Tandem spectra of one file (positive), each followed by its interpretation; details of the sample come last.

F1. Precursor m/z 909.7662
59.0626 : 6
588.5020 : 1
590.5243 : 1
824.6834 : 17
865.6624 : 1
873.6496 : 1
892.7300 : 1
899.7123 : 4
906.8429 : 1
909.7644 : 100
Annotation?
Ion formula probably C57H101N2O6+. This ion alone may not settle the call. It comes off at 9.8 min.

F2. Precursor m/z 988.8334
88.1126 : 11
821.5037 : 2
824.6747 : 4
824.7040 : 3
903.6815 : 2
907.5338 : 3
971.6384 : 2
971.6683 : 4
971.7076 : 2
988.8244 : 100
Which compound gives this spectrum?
Low-mass fragments fit 88.1126 C5H14N+. No formula scored well. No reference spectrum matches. It comes off at 9.8 min.

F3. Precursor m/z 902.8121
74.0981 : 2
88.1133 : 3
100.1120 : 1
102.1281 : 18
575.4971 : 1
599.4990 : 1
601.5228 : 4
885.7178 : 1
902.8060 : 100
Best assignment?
Low-mass fragments fit 102.1281 C6H16N+, 100.1120 C6H14N+. No formula scored well. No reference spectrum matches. It comes off at 9.9 min.

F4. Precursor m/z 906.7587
262.2523 : 3 <C18H32N+>
561.4874 : 10 <C36H65O4+>
584.5792 : 4 <C40H74NO+>
585.4977 : 2
609.4944 : 2 <C36H67NO6+•>
647.5059 : 4 <C43H67O4+>
649.5181 : 4 <C43H69O4+>
888.8240 : 18
889.7429 : 3
906.7531 : 100 <C58H100NO6+ precursor>
What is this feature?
Composition C58H100NO6+; not identified further. Class: Glycerolipids. It comes off at 10.0 min.

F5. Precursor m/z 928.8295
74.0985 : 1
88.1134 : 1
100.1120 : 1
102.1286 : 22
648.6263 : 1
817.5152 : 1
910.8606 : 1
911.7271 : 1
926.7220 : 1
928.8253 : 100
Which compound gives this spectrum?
Low-mass fragments fit 102.1286 C6H16N+, 100.1120 C6H14N+. No formula scored well. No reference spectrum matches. It comes off at 10.0 min.

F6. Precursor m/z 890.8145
88.1129 : 13
575.5025 : 2 <C37H67O4+>
577.5169 : 16 <C37H69O4+>
579.5310 : 18
586.5886 : 1 <C40H76NO+>
603.5316 : 3 <C39H71O4+>
605.5458 : 1
617.5107 : 2
873.7454 : 5
890.8022 : 100
Identity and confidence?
Composition C56H108NO6+; not identified further. Class: Glycerolipids. It comes off at 10.1 min.

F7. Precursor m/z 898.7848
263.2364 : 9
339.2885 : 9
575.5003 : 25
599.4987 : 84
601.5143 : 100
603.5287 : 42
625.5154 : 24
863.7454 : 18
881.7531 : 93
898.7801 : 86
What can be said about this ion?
Composition C57H104NO6+; not identified further. It comes off at 10.2 min.

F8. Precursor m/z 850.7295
549.4861 : 15 <C35H65O4+>
550.4900 : 41
551.4951 : 54
552.5054 : 47
553.5091 : 47
575.5025 : 27 <C37H67O4+>
576.5052 : 86
577.5082 : 100 <C36H67NO4+•>
578.5206 : 24
579.5241 : 29
Identity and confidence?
Ion formula probably C55H96NO5+. It comes off at 10.3 min.

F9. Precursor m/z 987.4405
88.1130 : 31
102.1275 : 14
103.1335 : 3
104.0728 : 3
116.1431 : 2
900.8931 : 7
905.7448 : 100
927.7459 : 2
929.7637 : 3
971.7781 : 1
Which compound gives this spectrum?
Low-mass fragments fit 102.1275 C6H16N+, 88.1130 C5H14N+. No formula scored well. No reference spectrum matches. It comes off at 10.4 min.

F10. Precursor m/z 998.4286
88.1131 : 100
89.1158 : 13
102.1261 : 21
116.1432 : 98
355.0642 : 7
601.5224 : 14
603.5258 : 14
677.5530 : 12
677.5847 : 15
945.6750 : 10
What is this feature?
Low-mass fragments fit 116.1432 C7H18N+, 88.1131 C5H14N+. No formula scored well. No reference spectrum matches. It comes off at 10.4 min.

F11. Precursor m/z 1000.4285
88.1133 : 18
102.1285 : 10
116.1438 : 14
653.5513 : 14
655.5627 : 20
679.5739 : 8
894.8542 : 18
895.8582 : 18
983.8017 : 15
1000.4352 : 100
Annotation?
Low-mass fragments fit 116.1438 C7H18N+, 102.1285 C6H16N+. No formula scored well. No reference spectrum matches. It comes off at 10.4 min.

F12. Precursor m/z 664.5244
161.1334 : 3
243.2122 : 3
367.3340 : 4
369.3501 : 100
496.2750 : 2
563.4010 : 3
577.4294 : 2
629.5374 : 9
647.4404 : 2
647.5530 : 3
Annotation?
Tentatively the lipid PC O-28:0 (C36H74NO7P, [M+H]+). The call may need more than this one scan. It comes off at 10.7 min.

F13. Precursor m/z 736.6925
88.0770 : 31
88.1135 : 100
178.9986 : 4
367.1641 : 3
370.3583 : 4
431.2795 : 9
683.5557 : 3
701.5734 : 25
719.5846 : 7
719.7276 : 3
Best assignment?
Ion formula probably C50H90NO2+. A better scan would help confirm this. It comes off at 10.7 min.

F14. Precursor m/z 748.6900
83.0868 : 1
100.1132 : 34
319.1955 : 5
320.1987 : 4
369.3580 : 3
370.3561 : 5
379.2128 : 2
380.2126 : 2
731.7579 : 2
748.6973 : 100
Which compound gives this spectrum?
Ion formula probably C51H90NO2+. It comes off at 10.7 min.

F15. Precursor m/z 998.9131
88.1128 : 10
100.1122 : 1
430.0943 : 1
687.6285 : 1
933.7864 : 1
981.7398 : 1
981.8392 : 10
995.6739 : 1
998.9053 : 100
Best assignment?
Low-mass fragments fit 100.1122 C6H14N+, 88.1128 C5H14N+. No formula scored well. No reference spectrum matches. It comes off at 10.7 min.

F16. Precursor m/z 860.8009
537.5208 : 5
561.5239 : 22 <C37H69O3+>
563.5376 : 41 <C37H71O3+>
565.5476 : 5
575.4998 : 9
587.5381 : 38 <C39H71O3+>
589.5405 : 3
601.5222 : 10
843.7742 : 16
860.7903 : 100
Annotation?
Ion formula probably C55H106NO5+. It comes off at 10.8 min.

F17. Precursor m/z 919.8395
591.5392 : 5 <C38H71O4+>
592.5391 : 9
603.5295 : 5 <C34H71N2O6+>
604.5372 : 10
619.5591 : 14 <C35H75N2O6+>
620.5695 : 26
631.5661 : 5
632.5643 : 12 <C40H74NO4+>
646.5877 : 3
919.8493 : 100 <C57H111N2O6+ precursor>
Which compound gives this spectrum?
Ion formula probably C57H111N2O6+. This ion alone may not settle the call. It comes off at 10.8 min.

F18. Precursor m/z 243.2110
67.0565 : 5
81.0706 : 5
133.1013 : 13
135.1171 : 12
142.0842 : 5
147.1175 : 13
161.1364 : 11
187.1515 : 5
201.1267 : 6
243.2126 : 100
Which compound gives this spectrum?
Ion formula probably C18H27+. It comes off at 10.9 min.

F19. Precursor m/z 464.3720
74.0974 : 100 <C4H12N+>
88.1124 : 12 <C5H14N+>
102.1255 : 4
343.0222 : 6
381.2209 : 6
429.0997 : 4
447.1182 : 11
447.1284 : 8
447.2463 : 5
464.3716 : 90 <C28H50NO4+ precursor>
Identity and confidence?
Ion formula probably C28H50NO4+. Class: Steroids and steroid derivatives. It comes off at 11.0 min.

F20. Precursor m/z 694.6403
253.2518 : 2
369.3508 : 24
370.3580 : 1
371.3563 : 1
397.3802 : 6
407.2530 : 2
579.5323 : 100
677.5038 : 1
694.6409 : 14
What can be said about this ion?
Ion formula probably C47H82NO2+. The selected precursor is its M+2 isotope peak. It comes off at 11.0 min.

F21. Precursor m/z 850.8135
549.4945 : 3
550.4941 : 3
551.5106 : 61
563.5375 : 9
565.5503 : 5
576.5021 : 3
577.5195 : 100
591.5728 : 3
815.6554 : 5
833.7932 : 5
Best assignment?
Ion formula probably C54H108NO5+. Some main peaks are unassigned, so the spectrum may be mixed. It comes off at 11.0 min.

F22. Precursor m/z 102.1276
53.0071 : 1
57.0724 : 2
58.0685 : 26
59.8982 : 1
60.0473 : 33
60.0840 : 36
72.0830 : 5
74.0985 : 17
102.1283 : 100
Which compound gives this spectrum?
Ion formula probably C6H16N+. Some main peaks are unassigned, so the spectrum may be mixed. It comes off at 11.1 min.

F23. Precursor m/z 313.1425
88.1131 : 6
91.0558 : 63
102.1289 : 4
105.0274 : 5
149.0230 : 100 <C8H5O3+>
205.0854 : 30 <C12H13O3+>
226.1579 : 4
269.0352 : 14
296.1849 : 4
313.1426 : 42 <C19H21O4+ precursor>
What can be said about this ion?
[M+H]+ of C19H20O4; probably Benzyl butyl phthalate, CCCCOC(=O)c1ccccc1C(=O)OCc1ccccc1 or a near isomer. Class: Benzene and substituted derivatives. A better scan would help confirm this. It comes off at 11.1 min.
Structure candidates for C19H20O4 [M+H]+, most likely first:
- Benzyl butyl phthalate, CCCCOC(=O)c1ccccc1C(=O)OCc1ccccc1, p=0.79
- other, p=0.21

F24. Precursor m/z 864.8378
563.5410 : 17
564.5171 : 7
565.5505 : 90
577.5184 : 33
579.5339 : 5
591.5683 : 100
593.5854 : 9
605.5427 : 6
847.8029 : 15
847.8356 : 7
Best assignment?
Ion formula probably C55H110NO5+. It comes off at 11.2 min.

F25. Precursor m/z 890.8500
575.5029 : 5
589.5552 : 8 <C39H73O3+>
591.5545 : 31
593.5870 : 37 <C39H77O3+>
603.5348 : 10
617.5831 : 30 <C41H77O3+>
619.6013 : 5 <C41H79O3+>
645.6184 : 11 <C43H81O3+>
873.8163 : 6
890.8369 : 100
What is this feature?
Ion formula probably C57H112NO5+. It comes off at 11.2 min.

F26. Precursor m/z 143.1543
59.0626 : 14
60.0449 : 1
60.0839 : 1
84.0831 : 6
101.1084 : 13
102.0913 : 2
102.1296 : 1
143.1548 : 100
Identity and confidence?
Ion C8H19N2+, likely [M+H]+ of C8H18N2; structure open. It comes off at 11.2 min.

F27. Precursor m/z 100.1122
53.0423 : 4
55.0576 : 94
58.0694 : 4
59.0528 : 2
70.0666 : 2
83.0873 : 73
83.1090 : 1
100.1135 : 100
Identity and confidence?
Composition C6H14N+; not identified further. May be an in-source fragment. It comes off at 11.3 min.

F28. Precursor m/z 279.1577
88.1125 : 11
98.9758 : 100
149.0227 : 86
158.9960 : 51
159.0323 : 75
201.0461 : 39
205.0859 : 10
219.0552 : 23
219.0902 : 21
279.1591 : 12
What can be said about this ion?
Probably not a sample metabolite as such: calcium adduct ion, CaC10H27N2O4+. It comes off at 11.3 min.

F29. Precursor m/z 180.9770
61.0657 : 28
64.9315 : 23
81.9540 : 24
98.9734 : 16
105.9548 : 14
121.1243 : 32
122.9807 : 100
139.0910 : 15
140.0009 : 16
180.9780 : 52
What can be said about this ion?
Reads as inorganic or metal-containing ion. It comes off at 11.4 min.

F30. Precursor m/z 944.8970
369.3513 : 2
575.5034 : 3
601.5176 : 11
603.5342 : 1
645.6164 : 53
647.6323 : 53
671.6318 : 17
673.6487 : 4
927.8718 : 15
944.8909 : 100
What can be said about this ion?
Mass differences fit NH3 to 927.8718. No formula scored well. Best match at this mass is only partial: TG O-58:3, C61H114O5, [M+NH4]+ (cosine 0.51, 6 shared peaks). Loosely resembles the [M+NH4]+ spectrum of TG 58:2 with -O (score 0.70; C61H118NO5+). It comes off at 11.5 min.

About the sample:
Source: Homo sapiens
Study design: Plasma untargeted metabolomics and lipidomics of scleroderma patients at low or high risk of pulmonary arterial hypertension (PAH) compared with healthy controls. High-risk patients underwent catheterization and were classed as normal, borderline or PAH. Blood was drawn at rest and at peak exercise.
Sample: clinical group: scleroderma, low risk of PAH; material: plasma; treatment: rest; method: reversed-phase LC-MS, positive mode, QTOF
Title: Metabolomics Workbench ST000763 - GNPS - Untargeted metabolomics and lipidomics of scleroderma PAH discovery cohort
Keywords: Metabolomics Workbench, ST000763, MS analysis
